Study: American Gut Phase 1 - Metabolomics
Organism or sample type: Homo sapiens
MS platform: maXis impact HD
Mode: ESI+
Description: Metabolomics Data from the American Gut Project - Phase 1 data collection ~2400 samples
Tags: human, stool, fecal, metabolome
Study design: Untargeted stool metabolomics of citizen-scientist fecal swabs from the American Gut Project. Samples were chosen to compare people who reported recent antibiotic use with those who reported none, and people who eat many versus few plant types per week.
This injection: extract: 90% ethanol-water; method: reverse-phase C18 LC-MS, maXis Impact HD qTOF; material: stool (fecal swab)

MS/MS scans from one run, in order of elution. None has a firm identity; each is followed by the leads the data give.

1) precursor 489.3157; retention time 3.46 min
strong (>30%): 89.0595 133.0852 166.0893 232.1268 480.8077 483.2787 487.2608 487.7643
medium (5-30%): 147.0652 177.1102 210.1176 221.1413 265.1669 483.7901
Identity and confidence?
Fragments with one fitting formula: 89.0595 C4H9O2+. Possible markers: 89.0595 (polyethylene glycol unit).

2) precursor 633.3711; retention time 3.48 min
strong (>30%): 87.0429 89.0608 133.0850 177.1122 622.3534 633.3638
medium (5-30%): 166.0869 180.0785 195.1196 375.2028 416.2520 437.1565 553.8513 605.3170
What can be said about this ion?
Tentative composition C28H57O15+. A better scan would help confirm this.

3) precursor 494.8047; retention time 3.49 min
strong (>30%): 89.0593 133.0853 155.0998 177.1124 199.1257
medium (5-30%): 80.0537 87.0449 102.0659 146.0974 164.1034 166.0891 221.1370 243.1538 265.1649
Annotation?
Fragments with one fitting formula: 102.0659 C3H8N3O+, 89.0593 C4H9O2+. Possible markers: 89.0593 (polyethylene glycol unit).

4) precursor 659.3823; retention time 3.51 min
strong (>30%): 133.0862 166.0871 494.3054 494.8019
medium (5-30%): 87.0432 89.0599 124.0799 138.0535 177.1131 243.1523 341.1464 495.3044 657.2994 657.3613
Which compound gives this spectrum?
Fragments with one fitting formula: 133.0862 C6H13O3+, 89.0599 C4H9O2+, 87.0432 C4H7O2+. Possible markers: 133.0862 (polyethylene glycol unit), 89.0599 (polyethylene glycol unit).

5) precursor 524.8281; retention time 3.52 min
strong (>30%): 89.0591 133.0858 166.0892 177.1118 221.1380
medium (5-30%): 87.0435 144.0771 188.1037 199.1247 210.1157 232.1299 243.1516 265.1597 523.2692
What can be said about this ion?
Fragments with one fitting formula: 133.0858 C6H13O3+, 89.0591 C4H9O2+, 87.0435 C4H7O2+. Possible markers: 133.0858 (polyethylene glycol unit), 89.0591 (polyethylene glycol unit).

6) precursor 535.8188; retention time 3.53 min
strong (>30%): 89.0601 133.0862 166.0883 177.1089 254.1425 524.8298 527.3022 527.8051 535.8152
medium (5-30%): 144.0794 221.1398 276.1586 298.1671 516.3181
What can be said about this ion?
Fragments with one fitting formula: 133.0862 C6H13O3+, 89.0601 C4H9O2+. Possible markers: 133.0862 (polyethylene glycol unit), 89.0601 (polyethylene glycol unit).

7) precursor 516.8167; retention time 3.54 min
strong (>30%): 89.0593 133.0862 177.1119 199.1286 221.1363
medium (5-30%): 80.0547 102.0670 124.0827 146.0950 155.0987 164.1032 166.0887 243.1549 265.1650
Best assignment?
Fragments with one fitting formula: 133.0862 C6H13O3+, 89.0593 C4H9O2+. Possible markers: 133.0862 (polyethylene glycol unit), 89.0593 (polyethylene glycol unit).

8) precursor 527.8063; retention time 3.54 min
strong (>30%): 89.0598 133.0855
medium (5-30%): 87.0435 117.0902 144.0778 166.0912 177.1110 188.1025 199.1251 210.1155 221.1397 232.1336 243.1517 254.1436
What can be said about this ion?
Fragments with one fitting formula: 133.0855 C6H13O3+, 89.0598 C4H9O2+, 87.0435 C4H7O2+. Possible markers: 133.0855 (polyethylene glycol unit), 89.0598 (polyethylene glycol unit).

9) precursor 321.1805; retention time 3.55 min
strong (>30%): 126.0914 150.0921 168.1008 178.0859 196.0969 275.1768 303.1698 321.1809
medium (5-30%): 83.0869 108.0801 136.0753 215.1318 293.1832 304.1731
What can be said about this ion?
Neutral losses: H2O to 303.1698. Peaks explained: 303.1698 C17H23N2O3+, 196.0969 C10H14NO3+, 178.0859 C10H12NO2+, 168.1008 C9H14NO2+, 150.0921 C9H12NO+, 126.0914 C7H12NO+. C17H25N2O4+; most likely C17H24N2O4 as [M+H]+. No structure assigned. Confidence 0.89.

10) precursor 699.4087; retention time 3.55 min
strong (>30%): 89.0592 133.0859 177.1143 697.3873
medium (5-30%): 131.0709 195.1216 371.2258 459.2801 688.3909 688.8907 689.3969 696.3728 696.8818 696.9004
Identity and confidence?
Fragments with one fitting formula: 133.0859 C6H13O3+, 89.0592 C4H9O2+. Possible markers: 133.0859 (polyethylene glycol unit), 89.0592 (polyethylene glycol unit).

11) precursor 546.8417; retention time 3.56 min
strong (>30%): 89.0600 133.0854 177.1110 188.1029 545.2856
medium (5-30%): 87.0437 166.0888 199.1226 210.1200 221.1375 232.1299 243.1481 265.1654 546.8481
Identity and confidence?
Fragments with one fitting formula: 89.0600 C4H9O2+, 87.0437 C4H7O2+. Possible markers: 89.0600 (polyethylene glycol unit).

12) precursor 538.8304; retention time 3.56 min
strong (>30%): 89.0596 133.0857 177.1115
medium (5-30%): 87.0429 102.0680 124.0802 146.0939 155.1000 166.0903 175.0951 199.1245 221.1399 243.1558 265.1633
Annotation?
Fragments with one fitting formula: 133.0857 C6H13O3+, 89.0596 C4H9O2+. Possible markers: 133.0857 (polyethylene glycol unit), 89.0596 (polyethylene glycol unit).

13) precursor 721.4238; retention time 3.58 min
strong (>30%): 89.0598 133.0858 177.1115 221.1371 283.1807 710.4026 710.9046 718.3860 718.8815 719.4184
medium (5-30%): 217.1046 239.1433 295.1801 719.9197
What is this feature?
Fragments with one fitting formula: 133.0858 C6H13O3+, 89.0598 C4H9O2+. Possible markers: 133.0858 (polyethylene glycol unit), 89.0598 (polyethylene glycol unit).

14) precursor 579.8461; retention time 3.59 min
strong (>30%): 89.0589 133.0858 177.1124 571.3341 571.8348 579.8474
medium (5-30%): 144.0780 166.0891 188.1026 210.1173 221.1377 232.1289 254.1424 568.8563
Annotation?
Fragments with one fitting formula: 133.0858 C6H13O3+, 89.0589 C4H9O2+. Possible markers: 133.0858 (polyethylene glycol unit), 89.0589 (polyethylene glycol unit).

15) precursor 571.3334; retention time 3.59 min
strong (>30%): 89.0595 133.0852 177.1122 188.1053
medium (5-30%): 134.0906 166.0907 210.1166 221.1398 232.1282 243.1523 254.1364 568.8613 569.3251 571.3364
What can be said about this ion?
Fragments with one fitting formula: 89.0595 C4H9O2+. Possible markers: 89.0595 (polyethylene glycol unit).

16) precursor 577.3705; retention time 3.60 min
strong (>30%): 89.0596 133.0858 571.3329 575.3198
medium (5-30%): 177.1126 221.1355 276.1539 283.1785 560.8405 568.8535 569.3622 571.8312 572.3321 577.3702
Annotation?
Fragments with one fitting formula: 133.0858 C6H13O3+, 89.0596 C4H9O2+. Possible markers: 133.0858 (polyethylene glycol unit), 89.0596 (polyethylene glycol unit).

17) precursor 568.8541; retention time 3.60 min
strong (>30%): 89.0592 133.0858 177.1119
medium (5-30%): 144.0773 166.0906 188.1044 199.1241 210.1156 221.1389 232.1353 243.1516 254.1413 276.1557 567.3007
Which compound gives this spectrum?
Fragments with one fitting formula: 133.0858 C6H13O3+, 89.0592 C4H9O2+. Possible markers: 133.0858 (polyethylene glycol unit), 89.0592 (polyethylene glycol unit).

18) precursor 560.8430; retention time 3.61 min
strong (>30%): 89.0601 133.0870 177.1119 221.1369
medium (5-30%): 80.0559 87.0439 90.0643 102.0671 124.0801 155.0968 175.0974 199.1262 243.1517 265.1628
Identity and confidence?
Fragments with one fitting formula: 89.0601 C4H9O2+, 87.0439 C4H7O2+. Possible markers: 89.0601 (polyethylene glycol unit).

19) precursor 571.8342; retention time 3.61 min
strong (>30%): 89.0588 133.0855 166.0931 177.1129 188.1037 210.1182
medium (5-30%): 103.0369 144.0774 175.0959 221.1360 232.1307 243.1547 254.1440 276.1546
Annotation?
Fragments with one fitting formula: 133.0855 C6H13O3+. Possible markers: 133.0855 (polyethylene glycol unit).

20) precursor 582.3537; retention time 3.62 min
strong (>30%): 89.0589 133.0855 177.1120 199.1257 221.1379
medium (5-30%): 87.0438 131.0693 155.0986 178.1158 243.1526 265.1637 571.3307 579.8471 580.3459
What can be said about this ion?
Fragments with one fitting formula: 133.0855 C6H13O3+, 89.0589 C4H9O2+, 87.0438 C4H7O2+. Possible markers: 133.0855 (polyethylene glycol unit), 89.0589 (polyethylene glycol unit).

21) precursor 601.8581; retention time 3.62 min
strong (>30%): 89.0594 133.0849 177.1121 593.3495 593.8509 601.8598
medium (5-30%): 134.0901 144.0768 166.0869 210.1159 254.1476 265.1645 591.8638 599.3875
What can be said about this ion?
Fragments with one fitting formula: 144.0768 C5H10N3O2+, 89.0594 C4H9O2+. Possible markers: 89.0594 (polyethylene glycol unit).

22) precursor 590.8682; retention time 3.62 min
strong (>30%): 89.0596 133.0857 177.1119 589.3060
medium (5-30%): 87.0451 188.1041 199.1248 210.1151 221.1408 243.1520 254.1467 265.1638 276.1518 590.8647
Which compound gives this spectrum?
Fragments with one fitting formula: 133.0857 C6H13O3+, 89.0596 C4H9O2+. Possible markers: 133.0857 (polyethylene glycol unit), 89.0596 (polyethylene glycol unit).

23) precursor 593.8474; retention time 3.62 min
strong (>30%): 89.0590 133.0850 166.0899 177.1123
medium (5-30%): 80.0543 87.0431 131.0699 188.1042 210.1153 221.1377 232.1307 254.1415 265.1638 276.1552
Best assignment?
Fragments with one fitting formula: 131.0699 C6H11O3+, 89.0590 C4H9O2+. Possible markers: 89.0590 (polyethylene glycol unit).

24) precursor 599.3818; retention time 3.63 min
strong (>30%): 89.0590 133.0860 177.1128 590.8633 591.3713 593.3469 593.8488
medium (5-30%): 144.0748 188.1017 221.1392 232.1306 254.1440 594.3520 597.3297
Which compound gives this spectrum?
Fragments with one fitting formula: 133.0860 C6H13O3+, 89.0590 C4H9O2+. Possible markers: 133.0860 (polyethylene glycol unit), 89.0590 (polyethylene glycol unit).

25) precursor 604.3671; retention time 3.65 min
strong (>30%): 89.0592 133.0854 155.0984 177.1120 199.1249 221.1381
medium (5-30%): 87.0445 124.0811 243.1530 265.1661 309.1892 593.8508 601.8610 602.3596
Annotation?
Composition C30H54NO11+; not identified further. A better scan would help confirm this. Confidence 0.94.

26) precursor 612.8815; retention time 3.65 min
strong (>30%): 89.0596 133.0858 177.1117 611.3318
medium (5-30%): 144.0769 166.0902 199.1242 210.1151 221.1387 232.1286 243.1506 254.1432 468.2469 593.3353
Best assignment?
Fragments with one fitting formula: 133.0858 C6H13O3+, 89.0596 C4H9O2+. Possible markers: 133.0858 (polyethylene glycol unit), 89.0596 (polyethylene glycol unit).

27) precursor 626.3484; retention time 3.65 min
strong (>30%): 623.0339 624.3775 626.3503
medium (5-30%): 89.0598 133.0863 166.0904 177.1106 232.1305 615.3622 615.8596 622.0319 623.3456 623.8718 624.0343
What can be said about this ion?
Tentative composition C30H53NNaO11+. This ion alone may not settle the call. Some main peaks are unassigned, so the spectrum may be mixed.

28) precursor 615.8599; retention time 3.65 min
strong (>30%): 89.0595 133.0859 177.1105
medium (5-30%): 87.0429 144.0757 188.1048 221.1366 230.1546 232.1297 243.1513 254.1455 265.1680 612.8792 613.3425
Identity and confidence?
Fragments with one fitting formula: 133.0859 C6H13O3+, 89.0595 C4H9O2+. Possible markers: 133.0859 (polyethylene glycol unit), 89.0595 (polyethylene glycol unit).

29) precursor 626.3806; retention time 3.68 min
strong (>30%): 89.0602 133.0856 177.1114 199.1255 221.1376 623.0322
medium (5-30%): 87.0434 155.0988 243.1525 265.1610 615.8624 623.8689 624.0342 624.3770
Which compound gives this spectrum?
Fragments with one fitting formula: 133.0856 C6H13O3+, 89.0602 C4H9O2+, 87.0434 C4H7O2+. Possible markers: 133.0856 (polyethylene glycol unit), 89.0602 (polyethylene glycol unit).
